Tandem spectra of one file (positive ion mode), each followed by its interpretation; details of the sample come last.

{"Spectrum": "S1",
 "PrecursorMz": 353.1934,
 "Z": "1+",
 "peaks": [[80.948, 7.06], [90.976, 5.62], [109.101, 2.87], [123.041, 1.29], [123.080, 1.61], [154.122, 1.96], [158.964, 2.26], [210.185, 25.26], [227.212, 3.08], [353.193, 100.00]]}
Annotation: Best ion formula, uncertain: C17H30NaO6+. This scan alone may not settle the call. RT = 10.3 min

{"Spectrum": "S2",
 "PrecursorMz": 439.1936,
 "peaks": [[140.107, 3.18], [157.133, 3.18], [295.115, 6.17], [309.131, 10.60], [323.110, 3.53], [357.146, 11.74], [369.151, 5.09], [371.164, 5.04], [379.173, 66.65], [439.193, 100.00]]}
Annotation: Ion C20H32NaO9+, likely [M+Na]+ of C20H32O9; structure open. Estimated probability 0.88. RT = 10.2 min.
Peaks:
  439.193 = precursor
  379.173 = C18H28NaO7+ (C2H4O2 lost)
  369.151 = C16H26NaO8+ (C4H6O lost)
  323.110 = C14H20NaO7+
  309.131 = C14H22NaO6+
  295.115 = C13H20NaO6+

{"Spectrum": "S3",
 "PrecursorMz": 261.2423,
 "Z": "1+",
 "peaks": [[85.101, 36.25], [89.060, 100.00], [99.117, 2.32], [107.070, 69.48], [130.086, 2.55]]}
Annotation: Likely 2-(2-undecoxyethoxy)ethanol, CCCCCCCCCCCOCCOCCO or a close isomer (C15H32O3, [M+H]+). Estimated probability 0.72. RT = 10.7 min.
Chance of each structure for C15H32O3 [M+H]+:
  2-(2-undecoxyethoxy)ethanol, CCCCCCCCCCCOCCOCCO (0.72)
  other (0.28)
Peaks:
  107.070 = C4H11O3+
  85.101 = C6H13+

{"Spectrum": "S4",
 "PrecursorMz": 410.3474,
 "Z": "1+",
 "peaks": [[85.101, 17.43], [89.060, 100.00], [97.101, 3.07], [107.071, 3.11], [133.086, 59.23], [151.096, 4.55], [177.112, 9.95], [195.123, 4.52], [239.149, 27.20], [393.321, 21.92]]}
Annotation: [M+NH4]+ of C21H44O6; a weak lead is 2-[2-[2-[2-(2-undecoxyethoxy)ethoxy]ethoxy]ethoxy]ethanol, CCCCCCCCCCCOCCOCCOCCOCCOCCO or something close to it. Class: Organooxygen compounds. Estimated probability 0.66. RT = 10.7 min.
Chance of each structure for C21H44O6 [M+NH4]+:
  2-[2-[2-[2-(2-undecoxyethoxy)ethoxy]ethoxy]ethoxy]ethanol, CCCCCCCCCCCOCCOCCOCCOCCOCCO (0.66)
  CC(C)CCCCCCCCOCCOCCOCCOCCOCCO (0.05)
  other (0.29)
Peaks:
  393.321 = C21H45O6+ (NH3 lost)
  239.149 = C10H23O6+
  195.123 = C8H19O5+
  151.096 = C6H15O4+
  85.101 = C6H13+

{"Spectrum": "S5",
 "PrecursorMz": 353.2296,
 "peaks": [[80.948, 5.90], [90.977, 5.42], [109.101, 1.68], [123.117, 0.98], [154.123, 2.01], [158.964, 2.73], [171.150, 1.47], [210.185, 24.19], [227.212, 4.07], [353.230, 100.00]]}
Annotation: Small ions: 171.150 C9H19N2O+, 154.123 C9H16NO+, 109.101 C8H13+. Ranked ion formulas (unconfirmed): C16H29N6O3+ (score 0.16, explains 66%). RT = 10.3 min

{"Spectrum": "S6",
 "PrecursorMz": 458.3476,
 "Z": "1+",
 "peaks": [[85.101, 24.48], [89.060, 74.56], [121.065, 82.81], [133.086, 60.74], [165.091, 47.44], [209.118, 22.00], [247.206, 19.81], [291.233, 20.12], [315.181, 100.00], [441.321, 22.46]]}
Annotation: [M+NH4]+ of C25H44O6; a weak lead is CCCCCCCCCc1ccc(OCCOCCOCCOCCOCCO)cc1 or something close to it. Class: Benzene and substituted derivatives. Estimated probability 0.51. RT = 10.7 min.
Chance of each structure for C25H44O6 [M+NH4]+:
  CCCCCCC(C)(C)c1ccc(OCCOCCOCCOCCOCCO)cc1 (0.28)
  CCCCCCCCCc1ccc(OCCOCCOCCOCCOCCO)cc1 (0.14)
  other (0.58)
Peaks:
  441.321 = C25H45O6+ (NH3 lost)
  315.181 = C16H27O6+
  247.206 = C17H27O+
  209.118 = C12H17O3+
  165.091 = C10H13O2+
  121.065 = C8H9O+
  85.101 = C6H13+

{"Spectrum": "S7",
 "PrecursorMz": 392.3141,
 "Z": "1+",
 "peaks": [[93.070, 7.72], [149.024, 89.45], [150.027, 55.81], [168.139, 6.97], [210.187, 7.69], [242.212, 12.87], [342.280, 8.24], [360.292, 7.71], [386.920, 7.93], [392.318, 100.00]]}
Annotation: Small ions: 168.139 C10H18NO+, 93.070 C7H9+. RT = 10.6 min

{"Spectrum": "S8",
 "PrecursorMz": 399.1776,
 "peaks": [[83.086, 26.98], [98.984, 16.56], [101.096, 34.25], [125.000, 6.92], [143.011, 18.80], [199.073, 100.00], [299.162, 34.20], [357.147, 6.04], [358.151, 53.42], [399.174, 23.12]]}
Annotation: Best ion formula, uncertain: C21H28NaO6+. This scan alone may not settle the call. Estimated probability 0.80. RT = 10.6 min.
Peaks:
  399.174 = precursor
  299.162 = C17H24NaO3+
  199.073 = C11H12NaO2+
  143.011 = C7H4NaO2+
  101.096 = C6H13O+
  83.086 = C6H11+

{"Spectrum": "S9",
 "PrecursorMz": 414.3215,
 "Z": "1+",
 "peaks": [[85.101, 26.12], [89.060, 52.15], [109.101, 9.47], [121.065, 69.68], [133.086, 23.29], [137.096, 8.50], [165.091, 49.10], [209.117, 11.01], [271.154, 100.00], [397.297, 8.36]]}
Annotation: Ion C23H44NO5+, likely [M+NH4]+ of C23H40O5; structure open. Estimated probability 0.98. RT = 10.7 min.
Chance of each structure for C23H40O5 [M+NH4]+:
  CCCCCCC(C)(C)c1ccc(OCCOCCOCCOCCO)cc1 (0.30)
  other (0.70)
Peaks:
  271.154 = C14H23O5+
  209.117 = C12H17O3+
  165.091 = C10H13O2+
  137.096 = C9H13O+
  121.065 = C8H9O+
  109.101 = C8H13+
  85.101 = C6H13+

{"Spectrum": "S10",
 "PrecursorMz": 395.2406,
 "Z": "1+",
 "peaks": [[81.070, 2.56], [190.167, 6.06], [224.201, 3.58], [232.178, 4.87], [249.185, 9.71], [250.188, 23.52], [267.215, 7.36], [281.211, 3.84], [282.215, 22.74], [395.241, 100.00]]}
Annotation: Best ion formula, uncertain: C20H36NaO6+. This scan alone may not settle the call. RT = 10.7 min

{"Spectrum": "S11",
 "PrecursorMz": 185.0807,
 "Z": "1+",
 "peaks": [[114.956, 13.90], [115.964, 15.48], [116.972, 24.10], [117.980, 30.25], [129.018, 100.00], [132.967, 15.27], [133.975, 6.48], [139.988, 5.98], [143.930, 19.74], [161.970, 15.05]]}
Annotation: The ion is C9H13O4+. May be an in-source fragment. Some main peaks are unassigned, so the spectrum may be mixed. RT = 10.8 min

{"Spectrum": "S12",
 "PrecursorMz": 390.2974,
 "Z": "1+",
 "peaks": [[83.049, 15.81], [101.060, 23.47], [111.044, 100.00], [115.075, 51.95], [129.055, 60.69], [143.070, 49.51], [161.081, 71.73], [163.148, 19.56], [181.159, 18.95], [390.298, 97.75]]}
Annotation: Best ion formula, uncertain: C22H41NNaO3+. This ion alone may not settle the call. Estimated probability 0.76. RT = 10.8 min.
Peaks:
  390.298 = precursor
  181.159 = C12H21O+
  163.148 = C12H19+
  143.070 = C7H11O3+
  129.055 = C6H9O3+
  115.075 = C6H11O2+
  111.044 = C6H7O2+
  101.060 = C5H9O2+
  83.049 = C5H7O+

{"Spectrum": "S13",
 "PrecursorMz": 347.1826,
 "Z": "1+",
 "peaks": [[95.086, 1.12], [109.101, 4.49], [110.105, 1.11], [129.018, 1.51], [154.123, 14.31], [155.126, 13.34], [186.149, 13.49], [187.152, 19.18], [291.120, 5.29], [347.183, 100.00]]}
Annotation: Best ion formula, uncertain: C18H28NaO5+. This scan alone may not settle the call. RT = 10.2 min

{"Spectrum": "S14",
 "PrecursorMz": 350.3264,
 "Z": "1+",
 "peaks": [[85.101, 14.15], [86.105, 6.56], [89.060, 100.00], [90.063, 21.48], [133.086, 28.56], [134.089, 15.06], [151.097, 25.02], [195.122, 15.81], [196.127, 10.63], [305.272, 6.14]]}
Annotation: Ion C19H44NO4+, likely [M+NH4]+ of C19H40O4; structure open. Class: Organooxygen compounds. Estimated probability 0.84. RT = 10.7 min.
Chance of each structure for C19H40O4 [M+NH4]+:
  2-[2-(2-tridecoxyethoxy)ethoxy]ethanol, CCCCCCCCCCCCCOCCOCCOCCO (0.45)
  other (0.55)
Peaks:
  151.097 = C6H15O4+
  85.101 = C6H13+

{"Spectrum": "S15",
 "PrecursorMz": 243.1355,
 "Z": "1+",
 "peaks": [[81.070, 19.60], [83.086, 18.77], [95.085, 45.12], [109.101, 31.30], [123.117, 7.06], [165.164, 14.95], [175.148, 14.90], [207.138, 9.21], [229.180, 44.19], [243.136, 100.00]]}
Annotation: Small ions: 123.117 C9H15+, 109.101 C8H13+, 95.085 C7H11+, 83.086 C6H11+, 81.070 C6H9+. RT = 10.2 min

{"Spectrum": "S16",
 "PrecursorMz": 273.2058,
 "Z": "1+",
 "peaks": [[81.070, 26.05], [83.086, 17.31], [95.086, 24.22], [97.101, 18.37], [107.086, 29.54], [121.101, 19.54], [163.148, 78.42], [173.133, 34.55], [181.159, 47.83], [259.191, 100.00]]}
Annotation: Ion C15H29O4+, likely [M+H]+ of C15H28O4; structure open. Class: Fatty Acyls. Estimated probability 0.99. RT = 10.7 min.
Chance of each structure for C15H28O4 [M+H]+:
  Dimethyl brassylate, COC(=O)CCCCCCCCCCCC(=O)OC (0.15)
  other (0.85)
Peaks:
  259.191 = C14H27O4+ (CH2 lost)
  181.159 = C12H21O+ (C3H8O3 lost)
  173.133 = C13H17+
  163.148 = C12H19+
  121.101 = C9H13+
  107.086 = C8H11+
  97.101 = C7H13+
  95.086 = C7H11+
  83.086 = C6H11+
  81.070 = C6H9+

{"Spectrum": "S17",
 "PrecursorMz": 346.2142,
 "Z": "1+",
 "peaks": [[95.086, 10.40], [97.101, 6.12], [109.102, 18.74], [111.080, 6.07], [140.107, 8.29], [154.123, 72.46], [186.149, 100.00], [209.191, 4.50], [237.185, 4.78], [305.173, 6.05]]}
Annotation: Small ions: 154.123 C9H16NO+, 140.107 C8H14NO+, 111.080 C7H11O+, 109.102 C8H13+, 97.101 C7H13+, 95.086 C7H11+. Ranked ion formulas (unconfirmed): C17H33NO4P+ (score 0.09, explains 86%). RT = 10.2 min

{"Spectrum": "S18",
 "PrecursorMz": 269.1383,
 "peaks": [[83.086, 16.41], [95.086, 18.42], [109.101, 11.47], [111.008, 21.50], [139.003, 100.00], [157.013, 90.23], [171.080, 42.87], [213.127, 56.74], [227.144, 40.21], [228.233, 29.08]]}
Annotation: Best ion formula, uncertain: C14H21O5+. Estimated probability 0.66. RT = 10.8 min.
Peaks:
  171.080 = C12H11O+ (C2H10O4 lost)
  157.013 = C6H5O5+
  111.008 = C5H3O3+
  109.101 = C8H13+
  95.086 = C7H11+
  83.086 = C6H11+

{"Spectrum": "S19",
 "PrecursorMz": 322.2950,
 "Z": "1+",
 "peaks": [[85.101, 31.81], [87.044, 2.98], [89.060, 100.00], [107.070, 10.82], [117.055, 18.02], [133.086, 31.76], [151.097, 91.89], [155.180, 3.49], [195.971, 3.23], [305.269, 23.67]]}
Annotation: [M+NH4]+ of C17H36O4; a weak lead is 2-[2-(2-undecoxyethoxy)ethoxy]ethanol, CCCCCCCCCCCOCCOCCOCCO or something close to it. Class: Organooxygen compounds. Estimated probability 0.69. RT = 10.6 min.
Chance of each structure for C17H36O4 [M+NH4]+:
  2-[2-(2-undecoxyethoxy)ethoxy]ethanol, CCCCCCCCCCCOCCOCCOCCO (0.69)
  2-[2-[2-(9-methyldecoxy)ethoxy]ethoxy]ethanol, CC(C)CCCCCCCCOCCOCCOCCO (0.07)
  other (0.24)
Peaks:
  305.269 = C17H37O4+ (NH3 lost)
  151.097 = C6H15O4+
  117.055 = C5H9O3+
  107.070 = C4H11O3+
  85.101 = C6H13+

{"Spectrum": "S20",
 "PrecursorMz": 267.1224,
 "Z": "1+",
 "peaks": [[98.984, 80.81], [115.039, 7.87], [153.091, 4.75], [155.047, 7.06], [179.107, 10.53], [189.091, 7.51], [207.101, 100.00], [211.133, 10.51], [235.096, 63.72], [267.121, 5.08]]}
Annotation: Ion C14H19O5+, likely [M+H]+ of C14H18O5; structure open. Estimated probability 0.88. RT = 10.3 min.
Peaks:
  267.121 = precursor
  235.096 = C13H15O4+ (CH4O lost)
  211.133 = C12H19O3+ (C2O2 lost)
  207.101 = C12H15O3+ (C2H4O2 lost)
  189.091 = C12H13O2+ (C2H6O3 lost)
  179.107 = C11H15O2+ (C3H4O3 lost)
  153.091 = C9H13O2+
  115.039 = C5H7O3+

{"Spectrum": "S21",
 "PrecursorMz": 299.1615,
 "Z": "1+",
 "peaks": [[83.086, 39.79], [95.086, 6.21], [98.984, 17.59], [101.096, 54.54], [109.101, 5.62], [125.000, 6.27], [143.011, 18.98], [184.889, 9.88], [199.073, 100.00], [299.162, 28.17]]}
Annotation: Likely Bis(2-butoxyethyl) hydrogen phosphate, CCCCOCCOP(=O)(O)OCCOCCCC or a close isomer (C12H27O6P, [M+H]+). Estimated probability 0.81. RT = 10.5 min.
Chance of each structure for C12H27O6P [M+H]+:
  Bis(2-butoxyethyl) hydrogen phosphate, CCCCOCCOP(=O)(O)OCCOCCCC (0.15)
  other (0.85)
Peaks:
  299.162 = precursor
  199.073 = C6H16O5P+
  143.011 = C2H8O5P+
  125.000 = C2H6O4P+
  109.101 = C8H13+
  101.096 = C6H13O+
  98.984 = H4O4P+
  95.086 = C7H11+
  83.086 = C6H11+

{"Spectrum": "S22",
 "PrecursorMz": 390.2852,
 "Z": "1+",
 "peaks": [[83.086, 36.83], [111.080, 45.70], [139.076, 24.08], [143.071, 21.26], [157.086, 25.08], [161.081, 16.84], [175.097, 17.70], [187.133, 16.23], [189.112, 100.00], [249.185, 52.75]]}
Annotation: Ion C20H40NO6+, likely [M+NH4]+ of C20H36O6; structure open. Estimated probability 0.83. RT = 10.8 min.
Peaks:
  189.112 = C9H17O4+
  187.133 = C10H19O3+
  175.097 = C8H15O4+
  161.081 = C7H13O4+
  157.086 = C8H13O3+
  143.071 = C7H11O3+
  139.076 = C8H11O2+
  111.080 = C7H11O+
  83.086 = C6H11+

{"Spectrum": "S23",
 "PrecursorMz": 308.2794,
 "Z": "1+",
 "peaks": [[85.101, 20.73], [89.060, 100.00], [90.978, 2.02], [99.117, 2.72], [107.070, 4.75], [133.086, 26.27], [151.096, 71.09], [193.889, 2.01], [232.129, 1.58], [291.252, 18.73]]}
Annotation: [M+NH4]+ of C16H34O4; a weak lead is 2-[2-(2-decoxyethoxy)ethoxy]ethanol, CCCCCCCCCCOCCOCCOCCO or something close to it. Estimated probability 0.56. RT = 10.4 min.
Chance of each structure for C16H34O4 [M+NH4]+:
  2-[2-(2-decoxyethoxy)ethoxy]ethanol, CCCCCCCCCCOCCOCCOCCO (0.56)
  2-[2-[2-(8-methylnonoxy)ethoxy]ethoxy]ethanol, CC(C)CCCCCCCOCCOCCOCCO (0.11)
  other (0.33)
Peaks:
  291.252 = C16H35O4+ (NH3 lost)
  151.096 = C6H15O4+
  107.070 = C4H11O3+
  85.101 = C6H13+

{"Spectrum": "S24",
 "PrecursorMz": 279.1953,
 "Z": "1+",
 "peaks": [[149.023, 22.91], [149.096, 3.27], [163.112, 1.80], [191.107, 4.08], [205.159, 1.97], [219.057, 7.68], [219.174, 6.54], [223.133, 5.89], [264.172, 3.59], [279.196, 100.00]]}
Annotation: Ion C17H27O3+, likely [M+H]+ of C17H26O3; structure open. RT = 10.2 min

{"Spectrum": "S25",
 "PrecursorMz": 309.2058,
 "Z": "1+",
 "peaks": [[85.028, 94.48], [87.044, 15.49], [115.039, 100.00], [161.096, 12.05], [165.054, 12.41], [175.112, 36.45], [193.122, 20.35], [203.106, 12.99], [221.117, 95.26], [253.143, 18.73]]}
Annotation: Ion C18H29O4+, likely [M+H]+ of C18H28O4; structure open. Estimated probability 0.84. RT = 10.3 min.
Peaks:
  253.143 = C14H21O4+ (C4H8 lost)
  221.117 = C13H17O3+ (C5H12O lost)
  193.122 = C12H17O2+
  175.112 = C12H15O+
  165.054 = C9H9O3+
  161.096 = C11H13O+
  115.039 = C5H7O3+
  87.044 = C4H7O2+
  85.028 = C4H5O2+

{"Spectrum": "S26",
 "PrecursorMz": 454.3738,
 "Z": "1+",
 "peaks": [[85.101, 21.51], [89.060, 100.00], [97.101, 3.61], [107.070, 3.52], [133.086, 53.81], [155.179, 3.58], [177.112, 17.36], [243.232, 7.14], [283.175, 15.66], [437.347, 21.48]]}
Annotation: [M+NH4]+ of C23H48O7; a weak lead is CCCCCCCCCCCOCCOCCOCCOCCOCCOCCO or something close to it. Class: Organooxygen compounds. Estimated probability 0.66. RT = 10.7 min.
Chance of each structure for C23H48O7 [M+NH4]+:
  CCCCCCCCCCCOCCOCCOCCOCCOCCOCCO (0.66)
  other (0.34)
Peaks:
  437.347 = C23H49O7+ (NH3 lost)
  283.175 = C12H27O7+
  243.232 = C15H31O2+
  177.112 = C8H17O4+
  133.086 = C6H13O3+
  89.060 = C4H9O2+
  85.101 = C6H13+

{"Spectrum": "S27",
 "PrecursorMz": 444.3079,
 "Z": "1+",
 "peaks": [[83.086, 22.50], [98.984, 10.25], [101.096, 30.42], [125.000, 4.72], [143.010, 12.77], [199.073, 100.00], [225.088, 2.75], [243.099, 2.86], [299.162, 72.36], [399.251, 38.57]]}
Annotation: Ion C20H47NO7P+, likely [M+NH4]+ of C20H43O7P; structure open. Estimated probability 0.85. RT = 10.4 min.
Chance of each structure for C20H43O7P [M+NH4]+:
  CCCCCCOCCOP(=O)(OCCOCCCC)OCCOCCCC (in silico) (0.10)
  other (0.90)
Peaks:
  399.251 = C18H40O7P+ (C2H7N lost)
  299.162 = C12H28O6P+
  199.073 = C6H16O5P+
  143.010 = C2H8O5P+
  125.000 = C2H6O4P+
  101.096 = C6H13O+
  98.984 = H4O4P+
  83.086 = C6H11+

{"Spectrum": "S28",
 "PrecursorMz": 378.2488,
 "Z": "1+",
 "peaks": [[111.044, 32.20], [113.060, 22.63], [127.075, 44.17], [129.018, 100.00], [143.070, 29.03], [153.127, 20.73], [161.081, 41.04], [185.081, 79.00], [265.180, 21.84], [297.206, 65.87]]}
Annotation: Tentatively Tributyl citrate, CCCCOC(=O)CC(O)(CC(=O)OCCCC)C(=O)OCCCC (C18H32O7, [M+NH4]+). Class: Carboxylic acids and derivatives. Estimated probability 0.57. RT = 10.6 min.
Chance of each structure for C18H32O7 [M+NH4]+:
  Tributyl citrate, CCCCOC(=O)CC(O)(CC(=O)OCCCC)C(=O)OCCCC (0.57)
  tris(2-methylpropyl) 2-hydroxypropane-1,2,3-tricarboxylate, CC(C)COC(=O)CC(O)(CC(=O)OCC(C)C)C(=O)OCC(C)C (0.10)
  CCCCOC(=O)CC(O)(CC(=O)OCC(C)C)C(=O)OCC(C)C (0.04)
  other (0.29)
Peaks:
  297.206 = C17H29O4+ (CH7NO3 lost)
  265.180 = C16H25O3+
  185.081 = C9H13O4+
  161.081 = C7H13O4+
  153.127 = C10H17O+
  143.070 = C7H11O3+
  129.018 = C5H5O4+
  127.075 = C7H11O2+
  113.060 = C6H9O2+
  111.044 = C6H7O2+

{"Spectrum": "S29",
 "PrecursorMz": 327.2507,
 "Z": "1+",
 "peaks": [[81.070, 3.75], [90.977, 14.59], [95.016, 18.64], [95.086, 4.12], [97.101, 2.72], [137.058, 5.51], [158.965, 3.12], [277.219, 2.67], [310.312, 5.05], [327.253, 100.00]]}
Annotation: The ion is C17H36NaO4+. This ion alone may not settle the call. RT = 10.8 min

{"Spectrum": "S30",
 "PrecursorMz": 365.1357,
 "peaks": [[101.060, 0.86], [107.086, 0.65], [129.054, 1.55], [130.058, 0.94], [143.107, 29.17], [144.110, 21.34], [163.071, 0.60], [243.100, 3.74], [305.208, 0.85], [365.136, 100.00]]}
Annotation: Ion C20H22NaO5+, likely [M+Na]+ of C20H22O5; structure open. This scan alone may not settle the call. Estimated probability 0.84. RT = 10.5 min.
Peaks:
  365.136 = precursor
  243.100 = C13H16NaO3+
  143.107 = C8H15O2+
  129.054 = C6H9O3+

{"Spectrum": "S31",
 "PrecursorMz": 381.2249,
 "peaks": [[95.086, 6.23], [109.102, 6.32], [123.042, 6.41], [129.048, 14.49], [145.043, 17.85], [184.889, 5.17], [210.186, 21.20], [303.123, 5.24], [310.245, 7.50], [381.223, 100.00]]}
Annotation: The ion is C19H34NaO6+. This ion alone may not settle the call. RT = 10.7 min

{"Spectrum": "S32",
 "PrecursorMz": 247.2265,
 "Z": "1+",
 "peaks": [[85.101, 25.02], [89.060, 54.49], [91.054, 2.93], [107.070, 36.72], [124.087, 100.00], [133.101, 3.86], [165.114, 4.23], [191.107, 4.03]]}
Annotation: The ion is C14H31O3+. Class: Organooxygen compounds. Estimated probability 1.00. RT = 10.4 min.
Peaks:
  107.070 = C4H11O3+
  85.101 = C6H13+

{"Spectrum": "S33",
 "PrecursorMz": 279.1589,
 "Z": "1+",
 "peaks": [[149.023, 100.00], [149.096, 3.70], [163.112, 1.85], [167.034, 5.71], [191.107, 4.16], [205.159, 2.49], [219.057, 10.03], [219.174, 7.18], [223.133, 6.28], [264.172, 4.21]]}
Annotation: [M+H]+ of C16H22O4; a weak lead is Dibutyl phthalate, CCCCOC(=O)c1ccccc1C(=O)OCCCC or something close to it. Estimated probability 0.50. RT = 10.2 min.
Chance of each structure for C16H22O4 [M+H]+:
  Dibutyl phthalate, CCCCOC(=O)c1ccccc1C(=O)OCCCC (0.50)
  Diisobutyl phthalate, CC(C)COC(=O)c1ccccc1C(=O)OCC(C)C (0.14)
  di-sec-butyl phthalate, CCC(C)OC(=O)c1ccccc1C(=O)OC(C)CC (0.07)
  MEHP, CCCCC(CC)COC(=O)c1ccccc1C(=O)O (0.04)
  other (0.25)
Peaks:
  223.133 = C13H19O3+ (C3H4O lost)
  191.107 = C12H15O2+ (C4H8O2 lost)
  167.034 = C8H7O4+
  149.023 = C8H5O3+

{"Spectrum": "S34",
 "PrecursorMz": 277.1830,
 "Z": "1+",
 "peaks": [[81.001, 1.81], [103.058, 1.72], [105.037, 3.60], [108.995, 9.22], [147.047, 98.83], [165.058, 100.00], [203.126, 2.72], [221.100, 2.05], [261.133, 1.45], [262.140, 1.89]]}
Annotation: Ranked ion formulas (unconfirmed): C14H29O3S+ (score 0.77, explains 83%). The first would be C14H28O3S as [M+H]+. Assuming C14H29O3S+: assigned ions: 165.058 C6H13O3S+, 147.047 C6H11O2S+, 108.995 C2H5O3S+. RT = 10.1 min

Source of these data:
Source given for the study: environmental samples
Instrument: Q Exactive
Method: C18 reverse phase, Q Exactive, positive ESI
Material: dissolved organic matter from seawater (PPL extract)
Extract: solid phase extraction (PPL), methanol
Study: Lab ETNP 2017 and 2018
Tags: DOM, marine metabolomes
Repository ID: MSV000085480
